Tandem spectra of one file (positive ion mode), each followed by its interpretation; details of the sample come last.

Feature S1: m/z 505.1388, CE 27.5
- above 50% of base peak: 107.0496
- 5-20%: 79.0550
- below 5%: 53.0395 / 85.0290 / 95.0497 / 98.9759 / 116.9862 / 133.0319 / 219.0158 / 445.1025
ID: Fragments with one fitting formula: 107.0496 C7H7O+, 79.0550 C6H7+. Formula: undetermined. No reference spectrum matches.

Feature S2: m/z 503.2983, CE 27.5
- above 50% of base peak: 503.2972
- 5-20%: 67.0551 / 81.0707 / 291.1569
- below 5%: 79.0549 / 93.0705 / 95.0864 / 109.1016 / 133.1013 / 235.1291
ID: C27H44NaO7+; most likely C27H44O7 as [M+Na]+. No structure assigned. (p = 0.85).
Peak formulas, by exact mass: 503.2972 C27H44NaO7+ (precursor); 291.1569 C15H24NaO4+; 133.1013 C10H13+; 109.1016 C8H13+; 95.0864 C7H11+; 93.0705 C7H9+; 81.0707 C6H9+; 79.0549 C6H7+; 67.0551 C5H7+

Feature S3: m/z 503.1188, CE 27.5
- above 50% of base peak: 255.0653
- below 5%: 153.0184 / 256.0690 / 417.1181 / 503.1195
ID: Tentative composition C24H23O12+. (p = 0.81).
Peak formulas, by exact mass: 503.1195 C24H23O12+ (precursor); 255.0653 C15H11O4+
Chance of each structure for C24H22O12 [M+H]+: O=C(O)CC(=O)OCC1OC(Oc2cc(O)c3c(=O)c(-c4ccccc4)coc3c2)C(O)C(O)C1O, p=13%; Malonyldaidzin, O=C(O)CC(=O)OCC1OC(Oc2ccc3c(=O)c(-c4ccc(O)cc4)coc3c2)C(O)C(O)C1O, p=5%; O=C(O)CC(=O)OC1C(Oc2ccc3c(=O)c(-c4ccc(O)cc4)coc3c2)OC(CO)C(O)C1O, p=5%; O=C(O)CC(=O)Oc1ccc(-c2coc3cc(OC4OC(CO)C(O)C(O)C4O)ccc3c2=O)cc1, p=3%; something else, p=74%

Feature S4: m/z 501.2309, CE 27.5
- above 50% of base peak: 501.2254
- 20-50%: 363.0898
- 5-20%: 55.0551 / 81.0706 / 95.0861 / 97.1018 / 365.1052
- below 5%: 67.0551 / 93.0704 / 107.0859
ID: Fragments with one fitting formula: 107.0859 C8H11+, 97.1018 C7H13+, 95.0861 C7H11+, 93.0704 C7H9+, 81.0706 C6H9+, 67.0551 C5H7+. Tentative formulas, best first: C22H38NaO11+, score 0.27. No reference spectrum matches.

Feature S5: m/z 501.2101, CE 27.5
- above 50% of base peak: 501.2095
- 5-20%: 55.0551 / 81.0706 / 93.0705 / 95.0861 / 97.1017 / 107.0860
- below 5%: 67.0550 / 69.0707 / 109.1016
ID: Tentative composition C25H34NaO9+. (p = 0.76).
Peak formulas, by exact mass: 501.2095 C25H34NaO9+ (precursor); 109.1016 C8H13+; 107.0860 C8H11+; 97.1017 C7H13+; 95.0861 C7H11+; 93.0705 C7H9+; 81.0706 C6H9+; 69.0707 C5H9+; 67.0550 C5H7+; 55.0551 C4H7+

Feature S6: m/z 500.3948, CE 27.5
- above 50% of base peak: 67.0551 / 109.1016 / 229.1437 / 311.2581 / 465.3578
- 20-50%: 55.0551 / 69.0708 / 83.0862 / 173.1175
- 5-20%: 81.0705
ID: C28H54NO6+; most likely C28H50O6 as [M+NH4]+. No structure assigned. Class: Glycerolipids. (p = 0.97).
Peak formulas, by exact mass: 465.3578 C28H49O5+ loss of H2O + NH3; 311.2581 C19H35O3+ loss of C9H19NO3; 229.1437 C12H21O4+; 173.1175 C9H17O3+; 109.1016 C8H13+; 83.0862 C6H11+; 81.0705 C6H9+; 69.0708 C5H9+; 67.0551 C5H7+; 55.0551 C4H7+

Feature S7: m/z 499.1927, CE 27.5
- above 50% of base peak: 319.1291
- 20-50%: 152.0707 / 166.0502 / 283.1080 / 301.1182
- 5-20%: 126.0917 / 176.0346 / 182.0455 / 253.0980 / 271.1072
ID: C22H31N2O11+; most likely C22H30N2O11 as [M+H]+. No structure assigned. (p = 0.83).
Peak formulas, by exact mass: 319.1291 C16H19N2O5+ loss of C6H12O6; 301.1182 C16H17N2O4+ loss of C6H14O7; 271.1072 C15H15N2O3+; 253.0980 C15H13N2O2+; 182.0455 C8H8NO4+; 176.0346 C9H6NO3+; 166.0502 C8H8NO3+; 152.0707 C8H10NO2+; 126.0917 C7H12NO+

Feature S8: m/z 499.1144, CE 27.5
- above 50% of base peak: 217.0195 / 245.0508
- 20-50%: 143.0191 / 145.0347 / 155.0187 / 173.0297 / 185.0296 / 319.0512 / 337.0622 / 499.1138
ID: Neutral losses: C6H10O5 to 337.0622, C6H12O6 to 319.0512. Formula: undetermined. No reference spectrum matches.

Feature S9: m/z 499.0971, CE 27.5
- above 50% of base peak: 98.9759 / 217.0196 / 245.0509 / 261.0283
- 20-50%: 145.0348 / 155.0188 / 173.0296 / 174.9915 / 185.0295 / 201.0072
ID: Neutral losses: C12H20O10 to 174.9915. Formula: undetermined. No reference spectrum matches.

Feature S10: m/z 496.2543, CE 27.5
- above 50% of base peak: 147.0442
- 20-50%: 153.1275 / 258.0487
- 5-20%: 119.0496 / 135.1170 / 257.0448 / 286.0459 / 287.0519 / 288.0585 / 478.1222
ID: Tentative composition C25H38NO9+. (p = 0.61).
Peak formulas, by exact mass: 257.0448 C14H9O5+; 153.1275 C10H17O+; 147.0442 C9H7O2+; 135.1170 C10H15+; 119.0496 C8H7O+

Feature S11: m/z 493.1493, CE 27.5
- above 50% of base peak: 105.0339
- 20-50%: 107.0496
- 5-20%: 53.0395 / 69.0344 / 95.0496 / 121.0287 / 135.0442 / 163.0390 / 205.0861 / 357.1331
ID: C27H25O9+; most likely C27H24O9 as [M+H]+. No structure assigned. (p = 0.84).
Peak formulas, by exact mass: 357.1331 C20H21O6+ loss of C7H4O3; 205.0861 C12H13O3+; 163.0390 C9H7O3+; 135.0442 C8H7O2+; 121.0287 C7H5O2+; 107.0496 C7H7O+; 105.0339 C7H5O+; 95.0496 C6H7O+; 69.0344 C4H5O+; 53.0395 C4H5+

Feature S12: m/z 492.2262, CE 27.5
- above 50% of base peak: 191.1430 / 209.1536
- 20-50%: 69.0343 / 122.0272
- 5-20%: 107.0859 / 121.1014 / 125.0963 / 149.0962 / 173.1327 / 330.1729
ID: C22H38NO9S+; most likely C22H37NO9S as [M+H]+. No structure assigned. (p = 0.76).
Peak formulas, by exact mass: 330.1729 C16H28NO4S+ loss of C6H10O5; 209.1536 C13H21O2+; 191.1430 C13H19O+; 173.1327 C13H17+; 149.0962 C10H13O+; 125.0963 C8H13O+; 122.0272 C3H8NO2S+; 121.1014 C9H13+; 107.0859 C8H11+; 69.0343 C4H5O+

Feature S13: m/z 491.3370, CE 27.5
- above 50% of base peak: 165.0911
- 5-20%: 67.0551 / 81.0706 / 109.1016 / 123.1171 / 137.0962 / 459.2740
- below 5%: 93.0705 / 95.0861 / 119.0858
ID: C29H47O6+; most likely C29H46O6 as [M+H]+. No structure assigned. Class: Prenol lipids. (p = 0.81).
Peak formulas, by exact mass: 165.0911 C10H13O2+; 137.0962 C9H13O+; 123.1171 C9H15+; 109.1016 C8H13+; 81.0706 C6H9+; 67.0551 C5H7+
Chance of each structure for C29H46O6 [M+H]+: Cc1c(C)c2c(c(C)c1O)CCC(C)(CCCC(C)CCCC(C)CCCC(C(=O)O)C(=O)O)O2 (in silico), p=9%; Cc1c(C)c2c(c(C)c1O)CCC(C)(CCCC(C)CCCC(CCCC(C)C(=O)O)C(=O)O)O2 (in silico), p=4%; Cc1c(C)c2c(c(C)c1O)CCC(C)(CCCC(CCCC(C)CCCC(C)C(=O)O)C(=O)O)O2 (in silico), p=3%; something else, p=84%

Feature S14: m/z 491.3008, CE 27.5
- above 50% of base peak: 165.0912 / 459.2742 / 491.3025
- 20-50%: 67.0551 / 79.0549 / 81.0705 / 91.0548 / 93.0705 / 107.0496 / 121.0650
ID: Tentative composition C28H43O7+. (p = 0.56).
Peak formulas, by exact mass: 491.3025 C28H43O7+ (precursor); 459.2742 C27H39O6+ loss of CH4O; 165.0912 C10H13O2+; 121.0650 C8H9O+; 107.0496 C7H7O+; 93.0705 C7H9+; 91.0548 C7H7+; 81.0705 C6H9+; 79.0549 C6H7+; 67.0551 C5H7+

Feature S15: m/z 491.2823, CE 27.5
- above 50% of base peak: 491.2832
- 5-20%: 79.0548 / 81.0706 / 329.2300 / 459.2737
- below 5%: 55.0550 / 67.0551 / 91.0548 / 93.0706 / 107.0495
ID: Neutral losses: C6H10O5 to 329.2300. Fragments with one fitting formula: 107.0495 C7H7O+, 93.0706 C7H9+, 91.0548 C7H7+, 81.0706 C6H9+, 79.0548 C6H7+, 67.0551 C5H7+, 55.0550 C4H7+. Formula: undetermined. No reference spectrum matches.

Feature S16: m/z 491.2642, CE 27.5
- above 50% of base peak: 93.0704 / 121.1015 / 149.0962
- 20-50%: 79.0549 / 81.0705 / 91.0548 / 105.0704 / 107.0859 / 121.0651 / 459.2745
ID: Tentative composition C27H39O8+. (p = 0.85).
Peak formulas, by exact mass: 149.0962 C10H13O+; 121.1015 C9H13+; 121.0651 C8H9O+; 107.0859 C8H11+; 105.0704 C8H9+; 93.0704 C7H9+; 91.0548 C7H7+; 81.0705 C6H9+; 79.0549 C6H7+

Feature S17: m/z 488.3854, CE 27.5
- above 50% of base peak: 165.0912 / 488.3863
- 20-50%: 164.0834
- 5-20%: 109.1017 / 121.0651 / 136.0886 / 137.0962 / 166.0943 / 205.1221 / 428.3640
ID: Fragments with one fitting formula: 137.0962 C9H13O+, 121.0651 C8H9O+, 109.1017 C8H13+. Tentative formulas, best first: C29H50N3O3+, score 0.24. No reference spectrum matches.

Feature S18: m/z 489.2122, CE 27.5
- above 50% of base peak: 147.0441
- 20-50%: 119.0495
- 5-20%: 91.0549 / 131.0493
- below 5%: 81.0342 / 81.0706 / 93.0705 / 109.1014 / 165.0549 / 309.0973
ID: Tentative composition C26H33O9+. (p = 0.83).
Peak formulas, by exact mass: 147.0441 C9H7O2+; 131.0493 C9H7O+; 119.0495 C8H7O+; 91.0549 C7H7+

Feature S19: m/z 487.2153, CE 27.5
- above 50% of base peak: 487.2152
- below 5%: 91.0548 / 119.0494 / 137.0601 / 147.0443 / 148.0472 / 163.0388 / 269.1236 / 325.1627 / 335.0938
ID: Tentative composition C21H36NaO11+. (p = 0.77).
Peak formulas, by exact mass: 487.2152 C21H36NaO11+ (precursor); 325.1627 C15H26NaO6+ loss of C6H10O5; 269.1236 C10H21O8+; 163.0388 C9H7O3+; 147.0443 C9H7O2+; 137.0601 C8H9O2+; 119.0494 C8H7O+; 91.0548 C7H7+

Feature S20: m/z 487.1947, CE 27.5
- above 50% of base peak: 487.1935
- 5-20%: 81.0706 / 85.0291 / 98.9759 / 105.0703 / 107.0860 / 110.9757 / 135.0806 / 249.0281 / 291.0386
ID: Fragments with one fitting formula: 135.0806 C9H11O+, 107.0860 C8H11+, 105.0703 C8H9+, 85.0291 C4H5O2+, 81.0706 C6H9+. Formula: undetermined. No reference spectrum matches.

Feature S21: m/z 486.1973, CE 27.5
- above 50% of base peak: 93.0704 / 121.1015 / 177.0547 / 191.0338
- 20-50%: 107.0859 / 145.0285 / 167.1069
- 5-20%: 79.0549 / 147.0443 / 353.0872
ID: Tentative composition C22H32NO11+. (p = 0.66).
Peak formulas, by exact mass: 353.0872 C16H17O9+ loss of C6H15NO2; 191.0338 C10H7O4+; 177.0547 C10H9O3+; 167.1069 C10H15O2+; 147.0443 C9H7O2+; 145.0285 C9H5O2+; 121.1015 C9H13+; 107.0859 C8H11+; 93.0704 C7H9+; 79.0549 C6H7+

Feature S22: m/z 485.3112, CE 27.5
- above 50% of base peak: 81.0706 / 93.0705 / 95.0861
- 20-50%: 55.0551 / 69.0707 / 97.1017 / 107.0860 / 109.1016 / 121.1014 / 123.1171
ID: Tentative composition C26H45O8+. (p = 0.81).
Peak formulas, by exact mass: 123.1171 C9H15+; 121.1014 C9H13+; 109.1016 C8H13+; 107.0860 C8H11+; 97.1017 C7H13+; 95.0861 C7H11+; 93.0705 C7H9+; 81.0706 C6H9+; 69.0707 C5H9+; 55.0551 C4H7+

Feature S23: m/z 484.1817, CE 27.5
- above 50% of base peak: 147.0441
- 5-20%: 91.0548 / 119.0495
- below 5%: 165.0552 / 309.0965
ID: Tentative composition C22H30NO11+. (p = 0.78).
Peak formulas, by exact mass: 147.0441 C9H7O2+; 119.0495 C8H7O+; 91.0548 C7H7+

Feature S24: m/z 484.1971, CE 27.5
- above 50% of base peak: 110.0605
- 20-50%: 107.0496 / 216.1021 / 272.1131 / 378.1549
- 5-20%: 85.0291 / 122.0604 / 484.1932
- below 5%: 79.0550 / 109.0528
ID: Tentative composition C26H30NO8+. (p = 0.57).
Peak formulas, by exact mass: 484.1932 C26H30NO8+ (precursor); 378.1549 C19H24NO7+ loss of C7H6O; 272.1131 C12H18NO6+; 216.1021 C13H14NO2+; 122.0604 C7H8NO+; 110.0605 C6H8NO+; 107.0496 C7H7O+; 85.0291 C4H5O2+

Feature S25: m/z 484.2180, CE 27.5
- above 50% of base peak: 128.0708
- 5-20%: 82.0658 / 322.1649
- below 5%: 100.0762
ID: C23H34NO10+; most likely C23H33NO10 as [M+H]+. No structure assigned. (p = 0.74).
Peak formulas, by exact mass: 322.1649 C17H24NO5+ loss of C6H10O5; 128.0708 C6H10NO2+; 100.0762 C5H10NO+; 82.0658 C5H8N+

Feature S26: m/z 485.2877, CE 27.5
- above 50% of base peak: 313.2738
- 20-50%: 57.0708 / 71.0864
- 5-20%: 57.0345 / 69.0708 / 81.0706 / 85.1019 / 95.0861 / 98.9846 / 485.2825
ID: A weak lead: LPG 16:0, C22H45O9P, [M+H]+. (p = 0.67).
Peak formulas, by exact mass: 313.2738 C19H37O3+ loss of C3H9O6P; 98.9846 H4O4P+; 95.0861 C7H11+; 85.1019 C6H13+; 81.0706 C6H9+; 71.0864 C5H11+; 69.0708 C5H9+; 57.0708 C4H9+; 57.0345 C3H5O+

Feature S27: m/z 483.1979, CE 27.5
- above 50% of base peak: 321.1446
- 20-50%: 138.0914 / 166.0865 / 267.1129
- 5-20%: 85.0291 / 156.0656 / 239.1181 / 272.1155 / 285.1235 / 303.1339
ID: C22H31N2O10+; most likely C22H30N2O10 as [M+H]+. No structure assigned. (p = 0.82).
Peak formulas, by exact mass: 321.1446 C16H21N2O5+ loss of C6H10O5; 303.1339 C16H19N2O4+ loss of C6H12O6; 285.1235 C16H17N2O3+ loss of C6H14O7; 239.1181 C15H15N2O+; 166.0865 C9H12NO2+; 156.0656 C7H10NO3+; 138.0914 C8H12NO+; 85.0291 C4H5O2+

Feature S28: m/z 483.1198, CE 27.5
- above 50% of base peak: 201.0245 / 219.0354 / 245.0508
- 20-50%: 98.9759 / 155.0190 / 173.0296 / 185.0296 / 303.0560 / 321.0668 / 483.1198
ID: Neutral losses: C6H10O5 to 321.0668, C6H12O6 to 303.0560. Tentative formulas, best first: C22H24N2NaO7S+, score 0.18. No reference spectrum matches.

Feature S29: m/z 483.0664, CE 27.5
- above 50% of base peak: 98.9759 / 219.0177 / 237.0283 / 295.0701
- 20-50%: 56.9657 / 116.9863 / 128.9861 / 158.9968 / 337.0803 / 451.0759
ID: Formula: undetermined. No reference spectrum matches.

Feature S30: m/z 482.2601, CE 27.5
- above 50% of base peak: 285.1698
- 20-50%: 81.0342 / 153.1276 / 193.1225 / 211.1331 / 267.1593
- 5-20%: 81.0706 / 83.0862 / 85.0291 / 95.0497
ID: C21H40NO11+; most likely C21H36O11 as [M+NH4]+. No structure assigned. (p = 0.81).
Peak formulas, by exact mass: 285.1698 C15H25O5+ loss of C6H15NO6; 211.1331 C12H19O3+; 193.1225 C12H17O2+; 153.1276 C10H17O+; 95.0497 C6H7O+; 85.0291 C4H5O2+; 83.0862 C6H11+; 81.0706 C6H9+; 81.0342 C5H5O+

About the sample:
Organism listed for the study: Salix chienii
Instrument: Q Exactive
Title: Reference metabolome of Salix chienii, several tissues, redundant spectra removed
